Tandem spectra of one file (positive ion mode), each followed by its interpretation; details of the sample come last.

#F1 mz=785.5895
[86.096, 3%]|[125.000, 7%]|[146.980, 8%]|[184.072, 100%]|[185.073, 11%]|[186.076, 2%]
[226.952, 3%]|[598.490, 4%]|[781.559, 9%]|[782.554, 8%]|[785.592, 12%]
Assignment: Ion formula probably C44H83NO8P+. What was isolated is the M+1 isotope of that ion. Observed at 7.5 min.

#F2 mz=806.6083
[86.097, 22%] "C5H12N+"|[146.981, 64%]|[158.986, 14%] "C5H4O4P+"|[184.049, 18%]|[184.072, 71%] "C5H15NO4P+"|[313.921, 13%]
[491.244, 13%]|[601.518, 40%] "C39H69O4+"|[602.545, 27%]|[623.495, 100%]|[624.505, 80%]|[625.500, 13%]
[705.376, 16%]|[747.479, 37%]|[748.487, 37%]|[751.674, 14%]|[803.541, 15%]|[804.527, 21%]
Assignment: Ion formula probably C47H85NO7P+. Observed at 6.9 min.

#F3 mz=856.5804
[128.952, 8%]|[146.982, 24%] "C2H5NaO4P+"|[267.993, 8%]|[292.944, 8%]|[314.930, 8%]|[320.932, 9%]
[458.884, 7%]|[471.832, 9%]|[623.795, 9%]|[651.541, 16%]|[653.554, 9%]|[660.608, 9%]
[673.511, 21%]|[674.529, 24%]|[675.512, 12%]|[797.516, 14%] "C45H75NaO8P+"|[798.511, 37%] "C44H74NNaO8P+"|[856.589, 100%] "C48H84NNaO8P+ (precursor)"
Assignment: Probably PC 40:6, C48H84NO8P, as [M+Na]+. This ion alone may not settle the call. Observed at 7.4 min.

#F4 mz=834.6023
[86.095, 2%]|[124.998, 4%]|[146.979, 4%]|[184.072, 100%] "C5H15NO4P+"|[185.074, 10%]|[186.075, 2%]
[226.945, 2%]|[597.470, 3%]|[649.519, 4%]|[721.474, 3%]|[772.515, 3%]|[773.515, 5%]
[832.562, 5%]|[834.598, 32%] "C48H85NO8P+ (precursor)"
Assignment: Ion C48H85NO8P+, likely [M+H]+ of C48H84NO8P; structure open. Likely class: Glycerophospholipids. Observed at 7.4 min.

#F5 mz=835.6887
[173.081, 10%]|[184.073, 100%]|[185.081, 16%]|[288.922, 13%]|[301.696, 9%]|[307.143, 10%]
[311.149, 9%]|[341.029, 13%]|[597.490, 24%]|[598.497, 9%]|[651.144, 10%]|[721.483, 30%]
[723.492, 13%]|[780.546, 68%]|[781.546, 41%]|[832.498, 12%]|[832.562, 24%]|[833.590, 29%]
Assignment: Ion formula probably C46H96N2O8P+. Observed at 6.5 min.

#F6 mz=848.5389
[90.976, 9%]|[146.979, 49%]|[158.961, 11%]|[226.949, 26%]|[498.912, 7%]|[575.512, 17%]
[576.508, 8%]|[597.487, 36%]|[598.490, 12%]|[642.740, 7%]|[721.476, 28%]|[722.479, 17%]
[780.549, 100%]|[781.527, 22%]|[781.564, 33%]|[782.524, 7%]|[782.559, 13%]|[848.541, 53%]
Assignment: Ion formula probably C45H80NNaO10P+. This ion alone may not settle the call. Observed at 7.5 min.

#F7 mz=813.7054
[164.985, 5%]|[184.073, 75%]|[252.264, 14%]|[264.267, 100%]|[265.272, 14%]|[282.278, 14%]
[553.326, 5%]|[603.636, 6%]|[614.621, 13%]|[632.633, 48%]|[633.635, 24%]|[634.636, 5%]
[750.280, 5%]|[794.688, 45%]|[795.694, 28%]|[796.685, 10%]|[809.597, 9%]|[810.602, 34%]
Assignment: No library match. No formula scored well. Losses from the precursor: NH3 to 796.685, H2O to 795.694. Observed at 6.5 min.

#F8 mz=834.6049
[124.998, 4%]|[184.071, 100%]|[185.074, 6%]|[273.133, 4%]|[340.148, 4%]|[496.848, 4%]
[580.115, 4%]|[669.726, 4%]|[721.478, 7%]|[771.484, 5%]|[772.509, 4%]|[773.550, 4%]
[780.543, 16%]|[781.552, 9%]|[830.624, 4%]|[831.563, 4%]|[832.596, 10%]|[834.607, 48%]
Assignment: Ion formula probably C48H85NO8P+. Observed at 6.7 min.

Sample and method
Species: Homo sapiens
Mass spectrometer: maXis
Preparation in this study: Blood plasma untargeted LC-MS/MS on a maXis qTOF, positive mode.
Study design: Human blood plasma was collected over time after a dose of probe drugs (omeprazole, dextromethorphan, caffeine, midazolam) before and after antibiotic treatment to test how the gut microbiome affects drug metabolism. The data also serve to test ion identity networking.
Material: blood plasma
Clinical group: after antibiotics
Treatment: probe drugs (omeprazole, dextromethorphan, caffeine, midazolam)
Time: 060 min after dosing
Method: LC-MS/MS positive mode maXis
Data set: INN - Drug Metabolism Blood
Tags: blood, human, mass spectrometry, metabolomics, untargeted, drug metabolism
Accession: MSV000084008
